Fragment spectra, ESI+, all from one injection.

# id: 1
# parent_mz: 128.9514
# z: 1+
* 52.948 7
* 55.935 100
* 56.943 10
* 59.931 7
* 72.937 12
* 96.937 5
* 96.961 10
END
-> Reads as inorganic or metal-containing ion. (p = 0.80).

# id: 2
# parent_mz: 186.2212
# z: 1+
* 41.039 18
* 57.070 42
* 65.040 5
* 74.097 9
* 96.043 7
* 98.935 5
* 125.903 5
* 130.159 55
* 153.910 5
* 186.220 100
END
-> Ion formula probably C12H28N+. This spectrum alone may not be enough to confirm it. (p = 0.82).
Peak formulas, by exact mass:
  41.039: C3H5+
  57.070: C4H9+
  74.097: C4H12N+
  130.159: C8H20N+
  186.220: precursor

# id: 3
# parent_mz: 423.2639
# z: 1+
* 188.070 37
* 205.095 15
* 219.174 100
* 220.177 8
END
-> Likely CC(C)(C)c1cc(CNC(Cc2c[nH]c3ccccc23)C(=O)O)cc(C(C)(C)C)c1O (C26H34N2O3, [M+H]+). (p = 0.74).
Peak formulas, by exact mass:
  188.070: C11H10NO2+
  219.174: C15H23O+
Structure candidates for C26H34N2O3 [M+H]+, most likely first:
  CC(C)(C)c1cc(CNC(Cc2c[nH]c3ccccc23)C(=O)O)cc(C(C)(C)C)c1O, p=74%
  something else, p=26%

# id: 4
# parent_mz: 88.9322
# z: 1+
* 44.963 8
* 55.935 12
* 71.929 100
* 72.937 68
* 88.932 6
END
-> Reads as inorganic or metal-containing ion. (p = 0.80).

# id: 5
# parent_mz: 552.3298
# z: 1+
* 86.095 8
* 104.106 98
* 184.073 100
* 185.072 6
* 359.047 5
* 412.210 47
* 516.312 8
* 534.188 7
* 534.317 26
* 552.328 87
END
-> A weak lead: LPC 18:2;O2, C26H50NO9P, [M+H]+. (p = 0.72).
Peak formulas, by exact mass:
  86.095: C5H12N+
  104.106: C5H14NO+
  184.073: C5H15NO4P+
  412.210: C17H35NO8P+
  534.317: C26H49NO8P+
  552.328: precursor

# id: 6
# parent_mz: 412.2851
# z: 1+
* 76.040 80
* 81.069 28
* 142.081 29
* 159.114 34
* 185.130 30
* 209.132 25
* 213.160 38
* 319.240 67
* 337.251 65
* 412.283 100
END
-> Ion formula probably C26H38NO3+.

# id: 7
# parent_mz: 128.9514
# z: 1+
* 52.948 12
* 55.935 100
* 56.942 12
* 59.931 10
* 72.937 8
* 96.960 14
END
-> Reads as inorganic or metal-containing ion. (p = 0.80).

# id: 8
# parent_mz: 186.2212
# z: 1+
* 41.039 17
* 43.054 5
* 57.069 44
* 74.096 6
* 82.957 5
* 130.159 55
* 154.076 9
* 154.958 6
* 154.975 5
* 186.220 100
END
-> Ion formula probably C12H28N+. This spectrum alone may not be enough to confirm it. (p = 0.84).
Peak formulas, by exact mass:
  41.039: C3H5+
  43.054: C3H7+
  57.069: C4H9+
  74.096: C4H12N+
  130.159: C8H20N+
  186.220: precursor

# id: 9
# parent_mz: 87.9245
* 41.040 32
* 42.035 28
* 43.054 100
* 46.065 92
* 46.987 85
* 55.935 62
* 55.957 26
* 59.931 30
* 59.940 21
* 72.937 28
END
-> No confident formula. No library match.

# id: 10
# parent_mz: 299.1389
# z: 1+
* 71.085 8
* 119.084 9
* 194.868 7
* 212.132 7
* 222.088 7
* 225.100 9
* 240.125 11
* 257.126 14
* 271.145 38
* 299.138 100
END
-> Ion formula probably C17H19N2O3+.

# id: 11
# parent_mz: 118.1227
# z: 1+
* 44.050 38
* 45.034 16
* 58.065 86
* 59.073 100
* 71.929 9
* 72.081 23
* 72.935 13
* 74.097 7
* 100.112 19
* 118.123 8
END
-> Likely N,N-Diethylethanolamine, CCN(CC)CCO (C6H15NO, [M+H]+). (p = 0.79).
Peak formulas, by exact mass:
  44.050: C2H6N+
  45.034: C2H5O+
  58.065: C3H8N+
  72.081: C4H10N+
  74.097: C4H12N+
  100.112: C6H14N+
  118.123: precursor
Structure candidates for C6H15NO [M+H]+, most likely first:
  N,N-Diethylethanolamine, CCN(CC)CCO, p=79%
  something else, p=21%

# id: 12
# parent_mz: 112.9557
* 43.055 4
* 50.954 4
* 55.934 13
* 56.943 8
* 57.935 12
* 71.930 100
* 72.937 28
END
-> Reads as inorganic or metal-containing ion. (p = 0.80).

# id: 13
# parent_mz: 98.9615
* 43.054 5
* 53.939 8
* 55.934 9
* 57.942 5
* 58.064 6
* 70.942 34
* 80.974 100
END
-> Reads as inorganic or metal-containing ion. (p = 0.80).

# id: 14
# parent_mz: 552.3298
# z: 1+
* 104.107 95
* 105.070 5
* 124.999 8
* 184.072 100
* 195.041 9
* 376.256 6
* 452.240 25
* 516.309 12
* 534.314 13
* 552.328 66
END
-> A weak lead: LPC 18:2;O2, C26H50NO9P, [M+H]+. (p = 0.71).
Peak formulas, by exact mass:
  104.107: C5H14NO+
  105.070: C8H9+
  124.999: C2H6O4P+
  184.072: C5H15NO4P+
  195.041: C6H12O5P+
  452.240: C20H39NO8P+
  516.309: C26H47NO7P+
  552.328: precursor

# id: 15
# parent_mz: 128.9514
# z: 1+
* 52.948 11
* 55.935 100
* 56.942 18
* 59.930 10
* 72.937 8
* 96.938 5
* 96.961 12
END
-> Reads as inorganic or metal-containing ion. (p = 0.80).

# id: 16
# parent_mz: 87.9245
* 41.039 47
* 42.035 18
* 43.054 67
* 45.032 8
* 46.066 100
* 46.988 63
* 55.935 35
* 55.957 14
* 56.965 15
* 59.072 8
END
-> No confident formula. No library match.

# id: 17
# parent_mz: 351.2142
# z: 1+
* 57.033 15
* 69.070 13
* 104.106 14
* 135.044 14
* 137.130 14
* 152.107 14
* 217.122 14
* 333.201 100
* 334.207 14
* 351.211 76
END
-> Ion formula probably C18H32NaO5+.

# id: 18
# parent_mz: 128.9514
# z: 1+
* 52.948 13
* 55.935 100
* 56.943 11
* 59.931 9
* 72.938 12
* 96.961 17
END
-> Reads as inorganic or metal-containing ion. (p = 0.80).

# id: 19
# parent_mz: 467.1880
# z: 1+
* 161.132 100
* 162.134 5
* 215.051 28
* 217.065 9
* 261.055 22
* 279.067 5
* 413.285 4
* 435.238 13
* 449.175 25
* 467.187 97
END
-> Tentative formulas, best first: C18H31N2O12+ 0.76. If right, neutral C18H30N2O12, [M+H]+. Assuming C18H31N2O12+: assigned ions: 449.175 C18H29N2O11+, 279.067 C5H15N2O11+, 261.055 C5H13N2O10+, 217.065 C4H13N2O8+, 215.051 C4H11N2O8+, 161.132 C12H17+. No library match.

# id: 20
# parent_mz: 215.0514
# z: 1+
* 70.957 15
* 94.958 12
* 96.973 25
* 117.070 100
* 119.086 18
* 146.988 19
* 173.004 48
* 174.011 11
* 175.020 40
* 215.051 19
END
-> Reads as iron adduct ion (FeC12H15+). (p = 0.54).

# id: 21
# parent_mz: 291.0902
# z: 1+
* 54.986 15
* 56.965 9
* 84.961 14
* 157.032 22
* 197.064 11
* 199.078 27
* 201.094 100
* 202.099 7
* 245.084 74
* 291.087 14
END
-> Mass differences fit CH2O2 to 245.084. Tentative formulas, best first: C12H19O6S+ 0.15. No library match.

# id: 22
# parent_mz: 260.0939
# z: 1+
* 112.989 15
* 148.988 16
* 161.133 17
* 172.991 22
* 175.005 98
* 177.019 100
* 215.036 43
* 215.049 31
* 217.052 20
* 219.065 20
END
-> Reads as metal adduct ion. (p = 0.55).

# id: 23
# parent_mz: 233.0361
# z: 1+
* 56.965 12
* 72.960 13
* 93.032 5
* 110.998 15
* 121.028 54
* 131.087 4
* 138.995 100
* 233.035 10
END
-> Ion C13H10ClO2+, likely [M+H]+ of C13H9ClO2; structure open. This spectrum alone may not be enough to confirm it. (p = 0.70).
Peak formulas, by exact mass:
  110.998: C6H4Cl+
  121.028: C7H5O2+
  138.995: C7H4ClO+
  233.035: precursor

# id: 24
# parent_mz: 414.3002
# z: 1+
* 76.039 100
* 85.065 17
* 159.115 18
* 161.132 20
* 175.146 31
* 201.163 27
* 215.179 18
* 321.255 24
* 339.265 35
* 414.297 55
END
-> Small ions: 161.132 C12H17+, 85.065 C5H9O+, 76.039 C2H6NO2+. No confident formula. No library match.

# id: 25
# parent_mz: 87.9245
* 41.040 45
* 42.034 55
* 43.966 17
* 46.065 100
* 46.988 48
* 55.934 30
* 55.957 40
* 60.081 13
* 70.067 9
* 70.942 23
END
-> No confident formula. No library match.

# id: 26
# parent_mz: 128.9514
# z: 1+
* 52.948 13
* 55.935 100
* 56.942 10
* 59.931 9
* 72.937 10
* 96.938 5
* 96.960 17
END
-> Reads as inorganic or metal-containing ion. (p = 0.80).

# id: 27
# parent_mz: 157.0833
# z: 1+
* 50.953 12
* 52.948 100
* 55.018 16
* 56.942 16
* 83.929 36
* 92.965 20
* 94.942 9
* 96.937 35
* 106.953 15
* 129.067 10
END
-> Reads as inorganic or metal-containing ion. (p = 0.80).

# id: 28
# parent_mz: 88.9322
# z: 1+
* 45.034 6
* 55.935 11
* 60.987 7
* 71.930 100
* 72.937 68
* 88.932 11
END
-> Reads as inorganic or metal-containing ion. (p = 0.80).

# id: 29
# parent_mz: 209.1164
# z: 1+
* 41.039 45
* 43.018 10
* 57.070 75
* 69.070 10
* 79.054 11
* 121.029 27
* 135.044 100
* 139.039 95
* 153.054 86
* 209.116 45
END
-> Ion C12H17O3+, likely [M+H]+ of C12H16O3; structure open. (p = 0.86).
Peak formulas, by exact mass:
  41.039: C3H5+
  43.018: C2H3O+
  57.070: C4H9+
  69.070: C5H9+
  79.054: C6H7+
  121.029: C7H5O2+
  135.044: C8H7O2+
  139.039: C7H7O3+
  153.054: C8H9O3+
  209.116: precursor

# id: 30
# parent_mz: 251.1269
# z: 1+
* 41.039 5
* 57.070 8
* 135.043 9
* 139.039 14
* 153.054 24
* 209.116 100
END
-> Ion C14H19O4+, likely [M+H]+ of C14H18O4; structure open. (p = 0.77).
Peak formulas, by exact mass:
  41.039: C3H5+
  57.070: C4H9+
  139.039: C7H7O3+
  153.054: C8H9O3+
  209.116: C12H17O3+

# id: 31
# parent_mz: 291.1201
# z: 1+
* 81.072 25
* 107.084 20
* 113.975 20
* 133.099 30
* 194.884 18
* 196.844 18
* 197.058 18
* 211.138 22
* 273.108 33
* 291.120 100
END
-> Composition C14H20NaO5+; not identified further.

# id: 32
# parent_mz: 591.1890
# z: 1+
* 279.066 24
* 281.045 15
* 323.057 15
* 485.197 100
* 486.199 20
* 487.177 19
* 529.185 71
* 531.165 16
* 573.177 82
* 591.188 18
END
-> Mass differences fit H2O to 573.177, C2H4O2 to 531.165. No confident formula. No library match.

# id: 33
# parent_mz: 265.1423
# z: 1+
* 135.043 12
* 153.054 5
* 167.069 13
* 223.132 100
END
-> Ion C15H21O4+, likely [M+H]+ of C15H20O4; structure open. (p = 0.70).
Peak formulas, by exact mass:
  135.043: C8H7O2+
  153.054: C8H9O3+
  167.069: C9H11O3+
  223.132: C13H19O3+

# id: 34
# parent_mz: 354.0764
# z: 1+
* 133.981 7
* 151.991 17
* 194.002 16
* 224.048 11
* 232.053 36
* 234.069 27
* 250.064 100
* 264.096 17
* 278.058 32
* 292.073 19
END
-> Tentative formulas, best first: C14H16N3O6S+ 0.10. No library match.

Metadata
Source: Homo sapiens
MS platform: 6545 Q-TOF LC/MS
Study: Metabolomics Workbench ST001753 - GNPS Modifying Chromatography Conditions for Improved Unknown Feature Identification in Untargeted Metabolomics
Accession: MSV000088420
